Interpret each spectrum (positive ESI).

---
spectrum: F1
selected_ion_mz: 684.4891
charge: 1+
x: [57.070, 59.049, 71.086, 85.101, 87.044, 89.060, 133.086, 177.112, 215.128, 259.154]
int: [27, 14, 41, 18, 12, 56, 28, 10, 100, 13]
ann: ["C4H9+", "C3H7O+", "C5H11+", "C6H13+", "C4H7O2+", "C4H9O2+", "C6H13O3+", "C8H17O4+", "C11H19O4+", "C13H23O5+"]
ID: Best ion formula, uncertain: C34H70NO12+. The call may need more than this one scan. Estimated probability 0.55. Observed at 430 s.

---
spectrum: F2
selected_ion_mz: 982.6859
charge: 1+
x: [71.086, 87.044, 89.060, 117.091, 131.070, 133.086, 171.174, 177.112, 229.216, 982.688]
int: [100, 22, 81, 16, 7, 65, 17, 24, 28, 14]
ann: ["C5H11+", "C4H7O2+", "C4H9O2+", "C6H13O2+", "C6H11O3+", "C6H13O3+", "C11H23O+", "C8H17O4+", "C14H29O2+", "precursor"]
ID: Ion C47H100NO19+, likely [M+NH4]+ of C47H96O19; structure open. Estimated probability 0.83. Observed at 402 s.
Candidates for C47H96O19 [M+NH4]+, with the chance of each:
CCCCCCCCCCCOCCOCCOCCOCCOCCOCCOCCOCCOCCOCCOCCOCCOCCOCCOCCOCCOCCOCCO: 0.44
not listed: 0.56

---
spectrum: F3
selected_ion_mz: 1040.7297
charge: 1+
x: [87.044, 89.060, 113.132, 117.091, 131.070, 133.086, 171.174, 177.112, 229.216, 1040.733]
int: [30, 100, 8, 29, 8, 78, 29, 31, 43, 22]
ann: ["C4H7O2+", "C4H9O2+", "C8H17+", "C6H13O2+", "C6H11O3+", "C6H13O3+", "C11H23O+", "C8H17O4+", "C14H29O2+", "precursor"]
ID: Best ion formula, uncertain: C50H106NO20+. Estimated probability 0.65. Observed at 419 s.
Candidates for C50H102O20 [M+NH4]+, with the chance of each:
CCCCCCCCCCCCOCCOCCOCCOCCOCCOCCOCCOCCOCCOCCOCCOCCOCCOCCOCCOCCOCCOCCOCCO: 0.52
not listed: 0.48

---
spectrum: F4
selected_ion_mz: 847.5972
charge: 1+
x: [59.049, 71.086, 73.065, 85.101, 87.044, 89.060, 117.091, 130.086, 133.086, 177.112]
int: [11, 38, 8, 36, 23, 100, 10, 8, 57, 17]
ann: ["C3H7O+", "C5H11+", "C4H9O+", "C6H13+", "C4H7O2+", "C4H9O2+", "C6H13O2+", null, "C6H13O3+", "C8H17O4+"]
ID: Best ion formula, uncertain: C42H87O16+. Estimated probability 0.83. Observed at 430 s.

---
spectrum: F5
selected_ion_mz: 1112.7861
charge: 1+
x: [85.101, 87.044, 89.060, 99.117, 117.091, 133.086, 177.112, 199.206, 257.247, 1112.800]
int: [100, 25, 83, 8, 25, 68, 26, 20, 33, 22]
ann: ["C6H13+", "C4H7O2+", "C4H9O2+", "C7H15+", "C6H13O2+", "C6H13O3+", "C8H17O4+", "C13H27O+", "C16H33O2+", "precursor"]
ID: Tentatively CCCCCCCCCCCCCCOCCOCCOCCOCCOCCOCCOCCOCCOCCOCCOCCOCCOCCOCCOCCOCCOCCOCCOCCOCCO or a related isomer (C54H110O21, [M+NH4]+). Likely class: Organooxygen compounds. Estimated probability 0.65. Observed at 457 s.
Candidates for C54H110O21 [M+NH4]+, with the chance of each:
CCCCCCCCCCCCCCOCCOCCOCCOCCOCCOCCOCCOCCOCCOCCOCCOCCOCCOCCOCCOCCOCCOCCOCCOCCO: 0.65
not listed: 0.35

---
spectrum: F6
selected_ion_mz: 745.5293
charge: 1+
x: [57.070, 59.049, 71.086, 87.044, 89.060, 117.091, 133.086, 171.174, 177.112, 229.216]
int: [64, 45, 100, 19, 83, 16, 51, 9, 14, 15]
ann: ["C4H9+", "C3H7O+", "C5H11+", "C4H7O2+", "C4H9O2+", "C6H13O2+", "C6H13O3+", "C11H23O+", "C8H17O4+", "C14H29O2+"]
ID: Best ion formula, uncertain: C37H77O14+. Another ion of the same compound would help confirm this. Estimated probability 0.69. Observed at 404 s.

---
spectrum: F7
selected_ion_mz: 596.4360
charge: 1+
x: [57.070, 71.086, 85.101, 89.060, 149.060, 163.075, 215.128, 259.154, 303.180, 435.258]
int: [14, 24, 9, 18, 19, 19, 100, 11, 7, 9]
ann: ["C4H9+", "C5H11+", "C6H13+", "C4H9O2+", "C9H9O2+", "C10H11O2+", "C11H19O4+", "C13H23O5+", "C15H27O6+", null]
ID: Best ion formula, uncertain: C30H62NO10+. Estimated probability 0.58. Observed at 431 s.
Candidates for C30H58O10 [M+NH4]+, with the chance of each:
CCCCCCCCCCCCCCCCCCOCC(COC(=O)OC1C(O)C(O)C(O)C(CO)C1O)OC: 0.19
polysorbate 40, CCCCCCCCCCCCCCCC(=O)OCCOCC(OCCO)C1OCC(OCCO)C1OCCO: 0.05
not listed: 0.76

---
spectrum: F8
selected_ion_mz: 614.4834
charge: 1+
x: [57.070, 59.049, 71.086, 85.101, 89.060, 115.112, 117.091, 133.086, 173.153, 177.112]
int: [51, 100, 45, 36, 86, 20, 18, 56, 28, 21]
ann: ["C4H9+", "C3H7O+", "C5H11+", "C6H13+", "C4H9O2+", "C7H15O+", "C6H13O2+", "C6H13O3+", "C10H21O2+", "C8H17O4+"]
ID: Tentatively CCCCCCCCCCCCCOCCOCCOCCOCCOCCOCCOCCOCCOCCO or a related isomer (C31H64O10, [M+NH4]+). Estimated probability 0.52. Observed at 434 s.
Candidates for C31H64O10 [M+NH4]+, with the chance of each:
CCCCCCCCCCCCCOCCOCCOCCOCCOCCOCCOCCOCCOCCO: 0.09
CCCCCCCCCCOCC(C)OCC(C)OCC(C)OCCOCCOCCOCCOCCOCCO: 0.07
CCCCCCCOCC(C)OCC(C)OCC(C)OCC(C)OCC(C)OCC(C)OCCOCCOCCO (in silico): 0.05
not listed: 0.79

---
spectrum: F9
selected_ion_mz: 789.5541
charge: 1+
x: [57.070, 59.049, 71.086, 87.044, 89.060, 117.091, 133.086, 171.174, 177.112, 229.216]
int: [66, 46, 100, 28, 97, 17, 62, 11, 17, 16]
ann: ["C4H9+", "C3H7O+", "C5H11+", "C4H7O2+", "C4H9O2+", "C6H13O2+", "C6H13O3+", "C11H23O+", "C8H17O4+", "C14H29O2+"]
ID: Tentatively CCCCCCCCCCCOCCOCCOCCOCCOCCOCCOCCOCCOCCOCCOCCOCCOCCOCCO or a related isomer (C39H80O15, [M+H]+). Likely class: Organooxygen compounds. Estimated probability 0.51. Observed at 404 s.
Candidates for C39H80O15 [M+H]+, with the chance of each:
CCCCCCCCCCCOCCOCCOCCOCCOCCOCCOCCOCCOCCOCCOCCOCCOCCOCCO: 0.34
not listed: 0.66

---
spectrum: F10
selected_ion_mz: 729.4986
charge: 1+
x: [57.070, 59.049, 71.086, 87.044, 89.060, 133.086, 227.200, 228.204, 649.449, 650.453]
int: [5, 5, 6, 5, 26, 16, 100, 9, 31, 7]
ann: ["C4H9+", "C3H7O+", "C5H11+", "C4H7O2+", "C4H9O2+", "C6H13O3+", "C14H27O2+", null, null, null]
ID: Ion C36H73O14+, likely [M+H]+ of C36H72O14; structure open. Estimated probability 0.78. Observed at 414 s.
Candidates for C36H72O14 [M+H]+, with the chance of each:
CCCCCCCCCCCC(=O)OCCOCCOCCOCCOCCOCCOCCOCCOCCOCCOCCOCCO: 0.37
not listed: 0.63

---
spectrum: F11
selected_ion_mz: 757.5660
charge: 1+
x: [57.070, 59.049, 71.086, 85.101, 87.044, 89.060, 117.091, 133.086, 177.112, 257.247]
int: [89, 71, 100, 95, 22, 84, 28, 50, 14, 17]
ann: ["C4H9+", "C3H7O+", "C5H11+", "C6H13+", "C4H7O2+", "C4H9O2+", "C6H13O2+", "C6H13O3+", "C8H17O4+", "C16H33O2+"]
ID: Ion C39H81O13+, likely [M+H]+ of C39H80O13; structure open. Estimated probability 0.91. Observed at 487 s.
Candidates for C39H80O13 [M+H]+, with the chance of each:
CCCCCCCCCCCCCCCOCCOCCOCCOCCOCCOCCOCCOCCOCCOCCOCCOCCO: 0.30
not listed: 0.70

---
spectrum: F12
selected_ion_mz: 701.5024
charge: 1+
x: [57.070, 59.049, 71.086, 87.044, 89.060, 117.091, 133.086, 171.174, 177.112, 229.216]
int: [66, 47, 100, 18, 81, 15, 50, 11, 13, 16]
ann: ["C4H9+", "C3H7O+", "C5H11+", "C4H7O2+", "C4H9O2+", "C6H13O2+", "C6H13O3+", "C11H23O+", "C8H17O4+", "C14H29O2+"]
ID: Ion C35H73O13+, likely [M+H]+ of C35H72O13; structure open. This scan alone may not settle the call. Estimated probability 0.75. Observed at 405 s.
Candidates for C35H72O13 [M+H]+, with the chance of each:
CCCCCCCCCCCOCCOCCOCCOCCOCCOCCOCCOCCOCCOCCOCCOCCO: 0.35
not listed: 0.65

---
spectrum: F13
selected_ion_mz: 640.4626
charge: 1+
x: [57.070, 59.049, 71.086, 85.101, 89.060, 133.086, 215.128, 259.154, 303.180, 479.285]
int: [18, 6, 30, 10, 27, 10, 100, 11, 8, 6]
ann: ["C4H9+", "C3H7O+", "C5H11+", "C6H13+", "C4H9O2+", "C6H13O3+", "C11H19O4+", "C13H23O5+", "C15H27O6+", null]
ID: Best ion formula, uncertain: C32H66NO11+. The call may need more than this one scan. Estimated probability 0.70. Observed at 430 s.

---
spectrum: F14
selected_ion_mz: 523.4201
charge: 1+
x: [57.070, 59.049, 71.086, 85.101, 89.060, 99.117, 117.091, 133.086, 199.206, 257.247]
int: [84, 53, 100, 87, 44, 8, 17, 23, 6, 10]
ann: ["C4H9+", "C3H7O+", "C5H11+", "C6H13+", null, "C7H15+", "C6H13O2+", null, "C13H27O+", "C16H33O2+"]
ID: Ion C28H59O8+, likely [M+H]+ of C28H58O8; structure open. Estimated probability 0.70. Observed at 474 s.

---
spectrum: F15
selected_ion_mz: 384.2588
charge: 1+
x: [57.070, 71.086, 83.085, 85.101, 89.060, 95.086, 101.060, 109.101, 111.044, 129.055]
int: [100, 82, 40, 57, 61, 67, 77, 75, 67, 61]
ann: ["C4H9+", "C5H11+", "C6H11+", "C6H13+", "C4H9O2+", "C7H11+", "C5H9O2+", "C8H13+", "C6H7O2+", "C6H9O3+"]
ID: Best ion formula, uncertain: C17H38NO8+. The call may need more than this one scan. Estimated probability 0.64. Observed at 411 s.

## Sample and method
Source given for the study: built environment
Acquired on: Q Exactive
Sample metadata: material: metal surface swab; method: C18 positive ESI Q Exactive Plus; surface location: microwave handle; setting: office building; extract: 50% ethanol
Project: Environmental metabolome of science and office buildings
Tags: built environment
MassIVE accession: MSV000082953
